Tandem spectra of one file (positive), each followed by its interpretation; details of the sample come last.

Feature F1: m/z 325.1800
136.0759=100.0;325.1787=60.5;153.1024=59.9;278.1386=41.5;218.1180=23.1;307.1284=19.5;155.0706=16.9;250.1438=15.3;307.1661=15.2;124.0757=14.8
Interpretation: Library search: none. No confident formula. Fragments with one fitting formula: 155.0706 C8H11O3+, 153.1024 C8H13N2O+, 136.0759 C8H10NO+, 124.0757 C7H10NO+. Possible markers: 136.0759 (tyrosine immonium). It comes off at 3.0 min.

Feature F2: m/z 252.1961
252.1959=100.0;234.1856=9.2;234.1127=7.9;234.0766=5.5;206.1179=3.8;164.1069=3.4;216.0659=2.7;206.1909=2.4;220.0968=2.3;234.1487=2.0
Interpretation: Composition C15H26NO2+; not identified further. It comes off at 3.2 min.

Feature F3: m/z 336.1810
336.1809=100.0 C18H26NO5+ (precursor);318.1367=9.2;290.1030=9.0;318.0982=7.8;120.0810=7.3 C8H10N+;318.1725=7.1;109.0650=6.2 C7H9O+;107.0856=4.9 C8H11+;219.1484=4.4;123.0806=4.2 C8H11O+
Interpretation: Likely formula C18H25NO5 ([M+H]+, ion C18H26NO5+). It comes off at 3.1 min.
Ranked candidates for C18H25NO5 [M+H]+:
Senecionine, CC=C1CC(C)C(C)(O)C(=O)OCC2=CCN3CCC(OC1=O)C23, p=0.24
Dororenine, CC1=CC(=O)OC2CCN3CC=C(COC(=O)C(C)(O)C(C)C1)C23, p=0.13
Senecivernine, C=C1C(=O)OC2CCN3CC=C(COC(=O)C(C)(O)C(C)C1C)C23, p=0.05
other, p=0.58

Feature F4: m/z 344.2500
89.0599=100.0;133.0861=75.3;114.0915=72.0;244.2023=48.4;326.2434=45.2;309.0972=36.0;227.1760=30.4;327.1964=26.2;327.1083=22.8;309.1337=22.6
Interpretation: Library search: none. No confident formula. Fragments with one fitting formula: 133.0861 C6H13O3+, 114.0915 C6H12NO+, 89.0599 C4H9O2+. Possible markers: 133.0861 (polyethylene glycol unit), 89.0599 (polyethylene glycol unit). It comes off at 3.3 min.

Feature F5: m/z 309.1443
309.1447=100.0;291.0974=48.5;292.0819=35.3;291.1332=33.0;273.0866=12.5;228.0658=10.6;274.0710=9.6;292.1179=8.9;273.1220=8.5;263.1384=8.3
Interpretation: Composition C15H21N2O5+; not identified further. This scan alone may not settle the call. It comes off at 3.0 min.

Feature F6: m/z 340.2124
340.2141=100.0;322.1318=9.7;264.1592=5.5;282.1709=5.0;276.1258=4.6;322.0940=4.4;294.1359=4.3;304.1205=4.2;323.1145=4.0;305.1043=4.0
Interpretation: Ion formula probably C18H30NO5+. This scan alone may not settle the call. It comes off at 3.4 min.

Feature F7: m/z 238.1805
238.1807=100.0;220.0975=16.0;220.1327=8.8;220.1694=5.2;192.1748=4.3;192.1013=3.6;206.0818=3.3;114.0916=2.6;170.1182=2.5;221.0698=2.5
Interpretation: Ion formula probably C14H24NO2+. It comes off at 3.2 min.

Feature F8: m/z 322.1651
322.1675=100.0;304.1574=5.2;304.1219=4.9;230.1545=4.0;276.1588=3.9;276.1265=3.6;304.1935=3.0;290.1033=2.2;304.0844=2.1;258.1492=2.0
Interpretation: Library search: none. No confident formula. Losses from the precursor: CH2O2 to 276.1588, CH2O2 + H2O to 258.1492. It comes off at 3.2 min.

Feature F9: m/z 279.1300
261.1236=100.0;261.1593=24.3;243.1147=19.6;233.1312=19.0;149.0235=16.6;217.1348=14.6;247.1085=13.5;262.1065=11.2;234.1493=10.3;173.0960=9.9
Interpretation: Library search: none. No confident formula. It comes off at 3.0 min.

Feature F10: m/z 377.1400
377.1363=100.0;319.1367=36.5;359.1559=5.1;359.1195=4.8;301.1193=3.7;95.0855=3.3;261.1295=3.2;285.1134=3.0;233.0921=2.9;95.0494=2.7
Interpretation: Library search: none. No confident formula. Fragments with one fitting formula: 95.0855 C7H11+, 95.0494 C6H7O+. It comes off at 3.4 min.

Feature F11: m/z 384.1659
204.1023=100.0 C12H14NO2+;222.1130=87.6 C12H16NO3+;121.0650=65.6 C8H9O+;186.0915=40.5 C12H12NO+;384.1633=37.5 C18H26NO8+ (precursor);349.1299=14.9;161.0839=14.9 C10H11NO+•;99.0442=12.2 C5H7O2+;366.1148=11.9;206.1177=11.5 C12H16NO2+
Interpretation: Likely formula C18H25NO8 ([M+H]+, ion C18H26NO8+). It comes off at 3.2 min.

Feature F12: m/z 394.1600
155.0817=100.0 C7H11N2O2+;197.0924=74.9 C9H13N2O3+;167.0818=69.5 C8H11N2O2+;96.0445=63.5 C5H6NO+;125.0711=48.9 C6H9N2O+;137.0711=48.0 C7H9N2O+;138.0551=44.6 C7H8NO2+;256.1294=36.4 C11H18N3O4+;196.1084=33.3 C9H14N3O2+;113.0711=25.2 C5H9N2O+
Interpretation: Ion formula probably C18H24N3O7+. It comes off at 3.3 min.

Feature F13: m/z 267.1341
267.1350=100.0 C13H19N2O4+ (precursor);189.1029=38.3 C11H13N2O+ loss of C2H6O3;249.1250=26.3;235.1445=16.2;250.1075=14.6 C13H16NO4+ loss of NH3;146.0604=9.8 C9H8NO+;204.1027=8.9 C12H14NO2+ loss of CH5NO2;223.0941=8.6;222.1132=7.7 C12H16NO3+ loss of CH3NO;221.1327=6.5
Interpretation: Ion formula probably C13H19N2O4+. It comes off at 3.2 min.

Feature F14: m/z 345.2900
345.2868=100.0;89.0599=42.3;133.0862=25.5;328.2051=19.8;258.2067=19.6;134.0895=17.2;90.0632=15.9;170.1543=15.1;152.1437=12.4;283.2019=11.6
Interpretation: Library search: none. No confident formula. Fragments with one fitting formula: 170.1543 C10H20NO+, 152.1437 C10H18N+, 133.0862 C6H13O3+, 89.0599 C4H9O2+. Possible markers: 133.0862 (polyethylene glycol unit), 89.0599 (polyethylene glycol unit). It comes off at 3.2 min.

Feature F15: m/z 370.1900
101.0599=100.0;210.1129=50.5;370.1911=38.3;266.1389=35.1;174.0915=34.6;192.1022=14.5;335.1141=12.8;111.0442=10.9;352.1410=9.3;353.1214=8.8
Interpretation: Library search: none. Formula candidates: C15H32NO7S+, score 0.29; C18H29ClN3O3+, score 0.15. Fragments with one fitting formula: 111.0442 C6H7O2+, 101.0599 C5H9O2+. It comes off at 3.5 min.

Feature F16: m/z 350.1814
174.1128=100.0 C8H16NO3+;95.0493=25.9 C6H7O+;156.1023=23.1 C8H14NO2+;332.1143=13.3;123.0442=9.7 C7H7O2+;332.1525=9.2;269.1015=5.9 C13H17O6+ loss of C2H11NO2;286.1063=4.9;114.0917=4.7 C6H12NO+;297.0973=4.6
Interpretation: Ion formula probably C15H28NO8+. It comes off at 3.4 min.

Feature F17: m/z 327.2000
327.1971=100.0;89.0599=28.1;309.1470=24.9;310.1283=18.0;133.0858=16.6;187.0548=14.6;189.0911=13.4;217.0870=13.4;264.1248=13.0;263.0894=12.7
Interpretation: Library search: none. No confident formula. Fragments with one fitting formula: 133.0858 C6H13O3+, 89.0599 C4H9O2+. Possible markers: 133.0858 (polyethylene glycol unit), 89.0599 (polyethylene glycol unit). It comes off at 3.3 min.

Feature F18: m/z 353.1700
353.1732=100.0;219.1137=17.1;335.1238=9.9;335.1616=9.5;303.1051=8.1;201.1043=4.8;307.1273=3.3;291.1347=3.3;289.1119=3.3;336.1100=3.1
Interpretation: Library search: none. No confident formula. Losses from the precursor: C2H6O to 307.1273. It comes off at 3.1 min.

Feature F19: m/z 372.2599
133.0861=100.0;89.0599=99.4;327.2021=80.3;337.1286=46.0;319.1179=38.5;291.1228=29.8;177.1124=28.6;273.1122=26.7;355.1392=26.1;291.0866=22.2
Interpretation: Ion formula probably C16H38NO8+. This scan alone may not settle the call. It comes off at 3.3 min.

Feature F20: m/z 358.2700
103.0391=100.0 C4H7O3+;358.2705=94.4 C18H36N3O4+ (precursor);89.0598=62.8;133.0861=50.7;114.0915=43.8 C6H12NO+;228.1597=36.3 C12H22NO3+;87.0442=27.2 C4H7O2+;245.1861=24.2 C12H25N2O3+;341.1812=22.3;341.2440=15.0 C18H33N2O4+ loss of NH3
Interpretation: [M+H]+ of C18H35N3O4; best candidate, uncertain: 6-[6-(6-aminohexanoylamino)hexanoylamino]hexanoic acid, NCCCCCC(=O)NCCCCCC(=O)NCCCCCC(=O)O. It comes off at 3.4 min.
Ranked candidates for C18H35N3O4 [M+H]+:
6-[6-(6-aminohexanoylamino)hexanoylamino]hexanoic acid, NCCCCCC(=O)NCCCCCC(=O)NCCCCCC(=O)O, p=0.51
other, p=0.49

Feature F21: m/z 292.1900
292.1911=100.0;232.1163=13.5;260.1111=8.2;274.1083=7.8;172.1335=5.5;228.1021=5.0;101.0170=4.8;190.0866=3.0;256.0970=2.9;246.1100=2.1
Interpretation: Ion formula probably C17H26NO3+. This scan alone may not settle the call. It comes off at 3.1 min.

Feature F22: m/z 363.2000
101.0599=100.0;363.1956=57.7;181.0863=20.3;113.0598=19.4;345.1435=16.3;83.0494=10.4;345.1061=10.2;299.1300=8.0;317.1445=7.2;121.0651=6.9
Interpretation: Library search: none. No confident formula. Fragments with one fitting formula: 121.0651 C8H9O+, 113.0598 C6H9O2+, 101.0599 C5H9O2+, 83.0494 C5H7O+. It comes off at 3.5 min.

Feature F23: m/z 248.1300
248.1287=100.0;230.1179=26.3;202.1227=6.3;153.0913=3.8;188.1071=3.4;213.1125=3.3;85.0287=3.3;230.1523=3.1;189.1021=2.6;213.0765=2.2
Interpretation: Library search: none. No confident formula. Fragments with one fitting formula: 153.0913 C9H13O2+, 85.0287 C4H5O2+. It comes off at 3.2 min.

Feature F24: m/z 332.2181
255.1705=100.0 C13H23N2O3+ loss of C2H7NO2;213.1600=71.2 C11H21N2O2+;196.1334=69.6 C11H18NO2+;170.1542=40.4 C10H20NO+;332.2227=34.2;152.1436=28.3 C10H18N+;315.1948=13.8;297.0964=13.6;114.0552=11.0 C5H8NO2+;178.1228=10.9 C11H16NO+
Interpretation: Likely formula C15H29N3O5 ([M+H]+, ion C15H30N3O5+). This scan alone may not settle the call. It comes off at 3.5 min.
Ranked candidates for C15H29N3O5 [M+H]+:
Thr-Val-Leu, CC(C)CC(NC(=O)C(NC(=O)C(N)C(C)O)C(C)C)C(=O)O, p=0.17
Thr-Val-Ile, CCC(C)C(NC(=O)C(NC(=O)C(N)C(C)O)C(C)C)C(=O)O, p=0.07
other, p=0.76

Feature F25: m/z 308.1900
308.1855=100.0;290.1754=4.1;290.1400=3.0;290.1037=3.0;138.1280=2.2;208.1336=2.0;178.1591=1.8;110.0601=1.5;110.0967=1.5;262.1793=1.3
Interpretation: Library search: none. No confident formula. Fragments with one fitting formula: 138.1280 C9H16N+, 110.0967 C7H12N+. It comes off at 3.1 min.

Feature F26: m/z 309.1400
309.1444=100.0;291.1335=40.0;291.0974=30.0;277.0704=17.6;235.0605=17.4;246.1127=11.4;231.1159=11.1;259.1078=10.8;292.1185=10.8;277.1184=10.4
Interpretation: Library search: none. No confident formula. It comes off at 3.3 min.

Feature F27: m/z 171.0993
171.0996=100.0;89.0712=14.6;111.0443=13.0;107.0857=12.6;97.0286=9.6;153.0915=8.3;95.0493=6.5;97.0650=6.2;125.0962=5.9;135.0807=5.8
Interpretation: Composition C7H16NaO3+; not identified further. Another ion of the same compound would help confirm this. It comes off at 3.2 min.

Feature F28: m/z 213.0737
213.0736=100.0 C8H14NaO5+ (precursor);107.0857=23.0;177.0912=17.1;135.0806=12.9;149.0964=12.9;93.0701=11.6 C7H9+;195.1009=11.5;127.0366=11.3 C4H8NaO3+ loss of C4H6O2;167.0705=10.8;153.0914=10.1
Interpretation: Likely formula C8H14O5 ([M+Na]+, ion C8H14NaO5+). It comes off at 3.2 min.

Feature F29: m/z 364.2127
364.2132=100.0 C20H30NO5+ (precursor);101.0599=16.3 C5H9O2+;332.1876=9.9;346.1306=6.5;102.0633=5.8;311.1126=4.5;346.1689=4.2;113.0598=3.9 C6H9O2+;181.0858=3.6 C10H13O3+;283.1180=3.5
Interpretation: Ion formula probably C20H30NO5+. It comes off at 3.5 min.

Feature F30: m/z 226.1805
226.1804=100.0 C13H24NO2+ (precursor);84.0810=14.9 C5H10N+;141.0103=4.1;208.0965=1.5;208.1697=1.1 C13H22NO+ loss of H2O;208.1324=0.9;180.1016=0.9;166.0856=0.7;98.0964=0.6 C6H12N+
Interpretation: Ion formula probably C13H24NO2+. The call may need more than this one scan. It comes off at 3.4 min.

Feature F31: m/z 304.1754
107.0857=100.0 C8H11+;170.1178=95.8 C9H16NO2+;153.0912=35.5 C9H13O2+;125.0962=21.4 C8H13O+;152.1072=20.6 C9H14NO+;124.1122=15.7 C8H14N+;109.1013=14.3 C8H13+;100.0394=13.3 C4H6NO2+;135.0805=12.7 C9H11O+;111.0442=12.1 C6H7O2+
Interpretation: Ion formula probably C14H26NO6+. It comes off at 3.5 min.

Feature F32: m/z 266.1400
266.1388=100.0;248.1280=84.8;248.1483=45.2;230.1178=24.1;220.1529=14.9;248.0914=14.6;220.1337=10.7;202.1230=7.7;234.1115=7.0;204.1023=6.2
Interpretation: Likely calcium adduct ion: CaC11H25NO2Na+. It comes off at 3.0 min.

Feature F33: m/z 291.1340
291.1337=100.0 C15H19N2O4+ (precursor);273.1225=19.8;246.1128=11.2 C14H16NO3+ loss of CH3NO;274.1075=7.9 C15H16NO4+ loss of NH3;245.1320=7.7;273.1591=5.6;255.1137=5.4 C15H15N2O2+ loss of 2 H2O;273.0865=5.0;135.0807=4.6 C9H11O+;231.1420=4.5
Interpretation: Composition C15H19N2O4+; not identified further. This scan alone may not settle the call. It comes off at 3.3 min.

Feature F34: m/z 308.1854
308.1858=100.0 C17H26NO4+ (precursor);290.1753=7.7 C17H24NO3+ loss of H2O;290.1403=4.1;291.1338=3.1;208.0972=3.1 C11H14NO3+;290.1038=3.1;272.1651=2.5 C17H22NO2+ loss of 2 H2O;262.1804=2.2 C16H24NO2+ loss of CH2O2;152.0707=1.9 C8H10NO2+;244.0952=1.5
Interpretation: Ion formula probably C17H26NO4+. This scan alone may not settle the call. It comes off at 3.4 min.

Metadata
Source given for the study: environmental samples
Acquired on: Q Exactive
Preparation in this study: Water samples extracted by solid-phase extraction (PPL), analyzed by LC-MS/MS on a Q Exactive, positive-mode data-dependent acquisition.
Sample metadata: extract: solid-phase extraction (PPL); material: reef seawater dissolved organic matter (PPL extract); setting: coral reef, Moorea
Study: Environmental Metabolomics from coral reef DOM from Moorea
